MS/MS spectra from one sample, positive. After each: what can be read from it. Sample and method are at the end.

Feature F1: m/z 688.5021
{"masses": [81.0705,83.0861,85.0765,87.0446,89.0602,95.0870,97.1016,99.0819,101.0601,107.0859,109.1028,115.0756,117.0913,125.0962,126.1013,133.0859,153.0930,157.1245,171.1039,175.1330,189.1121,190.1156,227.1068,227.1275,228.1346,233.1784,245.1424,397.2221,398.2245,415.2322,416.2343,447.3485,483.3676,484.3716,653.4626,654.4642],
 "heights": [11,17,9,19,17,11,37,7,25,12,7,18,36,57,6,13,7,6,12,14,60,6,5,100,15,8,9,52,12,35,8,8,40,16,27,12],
 "ion": ["C6H9+","C6H11+","","C4H7O2+","","","C7H13+","","C5H9O2+","C8H11+","","C6H11O2+","C6H13O2+","C8H13O+","","","","","C12H13N+•","C9H19O3+","C9H17O4+","","C15H15O2+","C12H19O4+","","","","","","C21H35O8+","","","C28H51O6+","","C37H65O9+ (H2O + NH3 lost)",""]}
What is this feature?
Best ion formula, uncertain: C37H70NO10+. It comes off at 6.0 min.

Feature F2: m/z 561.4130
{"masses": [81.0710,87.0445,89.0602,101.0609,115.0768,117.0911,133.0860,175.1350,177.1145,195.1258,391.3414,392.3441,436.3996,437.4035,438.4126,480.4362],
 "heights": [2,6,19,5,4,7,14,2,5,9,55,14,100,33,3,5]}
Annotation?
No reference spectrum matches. Formula: undetermined. Low-mass fragments fit 117.0911 C6H13O2+, 89.0602 C4H9O2+, 87.0445 C4H7O2+. It comes off at 6.0 min.

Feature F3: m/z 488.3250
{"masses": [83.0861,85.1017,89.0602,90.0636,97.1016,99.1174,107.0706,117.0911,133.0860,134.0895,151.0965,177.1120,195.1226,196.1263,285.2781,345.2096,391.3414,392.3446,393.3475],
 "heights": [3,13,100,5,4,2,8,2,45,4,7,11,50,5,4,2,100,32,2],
 "ion": ["","C6H13+","C4H9O2+","","","","C4H11O3+","","","","C6H15O4+","C8H17O4+","C8H19O5+","","","","C22H47O5+ (H3NO3S lost)","",""]}
Annotation?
[M+NH4]+ of C22H46O8S; probably CCCCCCCCCCCCCCOCCOCCOCCOCCOS(=O)(=O)O or a near isomer. Confidence 0.73. It comes off at 6.0 min.
Candidates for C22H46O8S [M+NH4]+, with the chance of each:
  73% CCCCCCCCCCCCCCOCCOCCOCCOCCOS(=O)(=O)O
  27% something else

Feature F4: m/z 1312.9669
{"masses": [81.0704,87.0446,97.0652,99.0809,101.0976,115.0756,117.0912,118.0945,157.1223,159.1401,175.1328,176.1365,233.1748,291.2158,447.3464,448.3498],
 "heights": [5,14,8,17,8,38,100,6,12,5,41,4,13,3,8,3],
 "ion": ["C6H9+","C4H7O2+","C6H9O+","C6H11O+","","C6H11O2+","C6H13O2+","","C9H17O2+","","C9H19O3+","","C12H25O4+","","C28H47O4+",""]}
Best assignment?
Tentatively CC(O)COC(C)COC(C)COC(C)COC(C)COC(C)COC(C)COC(C)COC(C)COC(C)COC(C)COC(C)COC(C)COC(C)COC(C)COC(C)COC(C)COC(C)COC(C)COC(C)COC(C)COC(C)CO (C66H134O23, [M+NH4]+). Confidence 0.64. It comes off at 6.0 min.
Candidates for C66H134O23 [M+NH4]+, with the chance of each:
  64% CC(O)COC(C)COC(C)COC(C)COC(C)COC(C)COC(C)COC(C)COC(C)COC(C)COC(C)COC(C)COC(C)COC(C)COC(C)COC(C)COC(C)COC(C)COC(C)COC(C)COC(C)COC(C)CO
  36% something else

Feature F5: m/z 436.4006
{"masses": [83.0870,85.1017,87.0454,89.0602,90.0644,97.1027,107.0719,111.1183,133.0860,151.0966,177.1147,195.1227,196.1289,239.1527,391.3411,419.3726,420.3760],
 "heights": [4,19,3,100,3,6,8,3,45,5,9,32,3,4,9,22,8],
 "ion": ["","C6H13+","","","","","","","","C6H15O4+","","C8H19O5+","","","C22H47O5+ (C2H7N lost)","C24H51O5+ (NH3 lost)",""]}
What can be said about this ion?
Tentatively 2-[2-[2-(2-hexadecoxyethoxy)ethoxy]ethoxy]ethanol, CCCCCCCCCCCCCCCCOCCOCCOCCOCCO or a related isomer (C24H50O5, [M+NH4]+). Confidence 0.50. It comes off at 6.0 min.
Candidates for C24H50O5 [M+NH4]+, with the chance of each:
  50% 2-[2-[2-(2-hexadecoxyethoxy)ethoxy]ethoxy]ethanol, CCCCCCCCCCCCCCCCOCCOCCOCCOCCO
  50% something else

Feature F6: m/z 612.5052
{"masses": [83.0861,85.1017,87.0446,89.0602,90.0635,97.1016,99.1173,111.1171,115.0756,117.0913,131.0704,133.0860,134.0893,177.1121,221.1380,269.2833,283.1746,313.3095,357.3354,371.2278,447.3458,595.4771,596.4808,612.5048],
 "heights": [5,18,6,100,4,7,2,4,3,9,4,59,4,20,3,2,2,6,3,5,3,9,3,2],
 "ion": ["C6H11+","C6H13+","C4H7O2+","","","C7H13+","","","","C6H13O2+","","","","","","","","C20H41O2+","","C16H35O9+","","C32H67O9+ (NH3 lost)","","C32H70NO9+ (precursor)"]}
Which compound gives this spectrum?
Tentatively CCCCCCCCCCCCCCCCOCCOCCOCCOCCOCCOCCOCCOCCO or a related isomer (C32H66O9, [M+NH4]+). Confidence 0.54. It comes off at 6.0 min.
Candidates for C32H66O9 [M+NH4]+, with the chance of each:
  54% CCCCCCCCCCCCCCCCOCCOCCOCCOCCOCCOCCOCCOCCO
  46% something else

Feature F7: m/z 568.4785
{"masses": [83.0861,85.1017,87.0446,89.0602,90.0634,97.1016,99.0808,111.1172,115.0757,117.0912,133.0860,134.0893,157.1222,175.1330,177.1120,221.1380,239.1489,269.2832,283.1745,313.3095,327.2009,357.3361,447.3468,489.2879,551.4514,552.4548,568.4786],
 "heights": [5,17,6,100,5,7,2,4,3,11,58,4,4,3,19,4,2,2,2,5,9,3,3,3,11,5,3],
 "ion": ["C6H11+","C6H13+","C4H7O2+","","","C7H13+","","","","C6H13O2+","","","","","","","","","","","C14H31O8+","","","","C30H63O8+ (NH3 lost)","","C30H66NO8+ (precursor)"]}
Identity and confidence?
Tentatively CCCCCCCCCCCCCCCCOCCOCCOCCOCCOCCOCCOCCO or a related isomer (C30H62O8, [M+NH4]+). Likely class: Organooxygen compounds. Confidence 0.60. It comes off at 6.0 min.
Candidates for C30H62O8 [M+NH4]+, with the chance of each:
  60% CCCCCCCCCCCCCCCCOCCOCCOCCOCCOCCOCCOCCO
  40% something else

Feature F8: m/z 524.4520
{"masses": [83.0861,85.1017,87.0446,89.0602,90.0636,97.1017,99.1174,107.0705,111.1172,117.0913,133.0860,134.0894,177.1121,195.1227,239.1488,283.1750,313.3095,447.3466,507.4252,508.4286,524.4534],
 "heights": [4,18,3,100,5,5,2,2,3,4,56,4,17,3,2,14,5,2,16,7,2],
 "ion": ["","C6H13+","","","","C7H13+","","","","","","","","","","C12H27O7+","","","C28H59O7+ (NH3 lost)","","C28H62NO7+ (precursor)"]}
What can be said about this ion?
Tentatively CCCCCCCCCCCCCCCCOCCOCCOCCOCCOCCOCCO or a related isomer (C28H58O7, [M+NH4]+). Likely class: Organooxygen compounds. Confidence 0.57. It comes off at 6.0 min.
Candidates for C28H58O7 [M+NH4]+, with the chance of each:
  57% CCCCCCCCCCCCCCCCOCCOCCOCCOCCOCCOCCO
  43% something else

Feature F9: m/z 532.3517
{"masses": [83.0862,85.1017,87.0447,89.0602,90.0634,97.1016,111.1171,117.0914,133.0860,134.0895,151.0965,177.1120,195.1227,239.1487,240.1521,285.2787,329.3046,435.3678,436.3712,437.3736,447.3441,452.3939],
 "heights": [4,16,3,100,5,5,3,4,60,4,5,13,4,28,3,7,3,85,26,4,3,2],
 "ion": ["","C6H13+","","C4H9O2+","","C7H13+","","C6H13O2+","","","C6H15O4+","C8H17O4+","","C10H23O6+","","C18H37O2+","","C24H51O6+ (H3NO3S lost)","","","",""]}
Best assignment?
Tentatively CCCCCCCCCCCCCCOCCOCCOCCOCCOCCOS(=O)(=O)O or a related isomer (C24H50O9S, [M+NH4]+). Likely class: Organic sulfuric acids and derivatives. Confidence 0.59. It comes off at 6.0 min.
Candidates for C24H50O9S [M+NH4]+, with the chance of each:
  59% CCCCCCCCCCCCCCOCCOCCOCCOCCOCCOS(=O)(=O)O
  41% something else

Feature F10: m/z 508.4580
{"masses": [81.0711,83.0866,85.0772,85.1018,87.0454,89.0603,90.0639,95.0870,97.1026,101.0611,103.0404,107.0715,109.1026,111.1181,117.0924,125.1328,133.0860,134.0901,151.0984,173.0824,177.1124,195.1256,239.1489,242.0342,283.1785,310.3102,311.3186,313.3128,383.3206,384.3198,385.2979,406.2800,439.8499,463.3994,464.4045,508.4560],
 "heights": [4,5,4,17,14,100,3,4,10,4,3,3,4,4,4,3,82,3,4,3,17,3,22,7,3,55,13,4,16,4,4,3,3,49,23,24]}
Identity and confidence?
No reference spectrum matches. Formula: undetermined. Losses from the precursor: C2H7N to 463.3994. Low-mass fragments fit 89.0603 C4H9O2+, 85.1018 C6H13+. It comes off at 6.0 min.

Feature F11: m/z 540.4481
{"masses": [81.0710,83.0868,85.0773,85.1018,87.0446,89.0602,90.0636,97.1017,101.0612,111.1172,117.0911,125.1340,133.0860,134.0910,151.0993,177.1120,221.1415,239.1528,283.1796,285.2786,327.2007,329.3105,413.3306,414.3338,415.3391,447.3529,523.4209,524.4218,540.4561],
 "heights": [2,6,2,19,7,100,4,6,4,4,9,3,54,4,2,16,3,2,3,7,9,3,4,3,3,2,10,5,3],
 "ion": ["","","","C6H13+","C4H7O2+","","","C7H13+","","","C6H13O2+","","","","","","","","","C18H37O2+","C14H31O8+","","","","","","C28H59O8+ (NH3 lost)","",""]}
What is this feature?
Tentatively CCCCCCCCCCCCCCOCCOCCOCCOCCOCCOCCOCCO or a related isomer (C28H58O8, [M+NH4]+). Likely class: Organooxygen compounds. Confidence 0.53. It comes off at 6.1 min.
Candidates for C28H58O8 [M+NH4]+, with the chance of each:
  53% CCCCCCCCCCCCCCOCCOCCOCCOCCOCCOCCOCCO
  47% something else

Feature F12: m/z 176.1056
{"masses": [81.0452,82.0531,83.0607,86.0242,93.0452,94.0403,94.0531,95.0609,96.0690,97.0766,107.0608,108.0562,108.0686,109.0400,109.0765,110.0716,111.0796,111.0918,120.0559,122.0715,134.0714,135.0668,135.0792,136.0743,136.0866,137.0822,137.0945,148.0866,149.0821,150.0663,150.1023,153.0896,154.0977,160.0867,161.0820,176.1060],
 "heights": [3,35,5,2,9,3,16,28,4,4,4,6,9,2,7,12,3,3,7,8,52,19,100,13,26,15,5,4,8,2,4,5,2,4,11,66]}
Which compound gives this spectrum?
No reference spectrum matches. Formula: undetermined. Low-mass fragments fit 136.0866 C7H10N3+, 134.0714 C7H8N3+, 122.0715 C6H8N3+, 109.0765 C6H9N2+. It comes off at 6.1 min.

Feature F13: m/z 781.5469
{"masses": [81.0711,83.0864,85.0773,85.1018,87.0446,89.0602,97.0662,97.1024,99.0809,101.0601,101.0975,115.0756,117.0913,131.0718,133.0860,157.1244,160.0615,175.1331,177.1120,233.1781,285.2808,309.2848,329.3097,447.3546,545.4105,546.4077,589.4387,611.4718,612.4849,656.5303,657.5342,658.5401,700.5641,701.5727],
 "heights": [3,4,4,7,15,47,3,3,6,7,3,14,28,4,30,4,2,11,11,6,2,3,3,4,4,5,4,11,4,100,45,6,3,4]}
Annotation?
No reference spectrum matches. Formula: undetermined. Low-mass fragments fit 117.0913 C6H13O2+, 115.0756 C6H11O2+, 101.0601 C5H9O2+, 99.0809 C6H11O+, 89.0602 C4H9O2+, 87.0446 C4H7O2+, 85.1018 C6H13+. It comes off at 6.1 min.

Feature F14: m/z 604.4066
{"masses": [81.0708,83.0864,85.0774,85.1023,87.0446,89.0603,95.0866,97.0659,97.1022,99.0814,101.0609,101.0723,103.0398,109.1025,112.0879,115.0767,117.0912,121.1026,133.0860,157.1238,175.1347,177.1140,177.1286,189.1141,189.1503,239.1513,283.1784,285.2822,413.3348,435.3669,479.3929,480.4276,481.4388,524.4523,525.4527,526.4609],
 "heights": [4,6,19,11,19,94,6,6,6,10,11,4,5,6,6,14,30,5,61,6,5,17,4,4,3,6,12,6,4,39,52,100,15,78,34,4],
 "ion": ["C6H9+","C6H11+","","","C4H7O2+","C4H9O2+","C7H11+","C6H9O+","C7H13+","C6H11O+","","","C4H7O3+","","","","C6H13O2+","","","","","","","","","","C15H25NO4+•","","","C24H51O6+ (C4H11NO4S lost)","C26H55O7+ (C2H7NO3S lost)","","","","",""]}
Which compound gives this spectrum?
Best ion formula, uncertain: C28H62NO10S+. The call may need more than this one scan. Confidence 0.53. It comes off at 6.1 min.
Candidates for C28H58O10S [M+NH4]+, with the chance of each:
  30% CCCCCCCCCCCCCCCCOCCOCCOCCOCCOCCOCCOS(=O)(=O)O
  70% something else

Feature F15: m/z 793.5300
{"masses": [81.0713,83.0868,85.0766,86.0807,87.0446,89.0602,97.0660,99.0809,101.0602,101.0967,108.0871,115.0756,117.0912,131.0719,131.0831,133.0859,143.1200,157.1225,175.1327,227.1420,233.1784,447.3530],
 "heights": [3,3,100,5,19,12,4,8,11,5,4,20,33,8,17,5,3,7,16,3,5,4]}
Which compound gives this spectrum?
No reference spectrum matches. Formula: undetermined. Low-mass fragments fit 157.1225 C9H17O2+, 117.0912 C6H13O2+, 115.0756 C6H11O2+, 101.0967 C6H13O+, 101.0602 C5H9O2+, 99.0809 C6H11O+, 89.0602 C4H9O2+, 87.0446 C4H7O2+, 85.0766 C4H9N2+. It comes off at 6.1 min.

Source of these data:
Organism or sample type: Homo sapiens
Mass spectrometer: Q Exactive
Study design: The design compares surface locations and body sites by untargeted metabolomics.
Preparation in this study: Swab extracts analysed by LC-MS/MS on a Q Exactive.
Sample: material: skin swab; area: right
Title: MS Human habitat Group 3
Keywords: Human Habitats, Environmental Chemistry, GNPS, MS 2016
Repository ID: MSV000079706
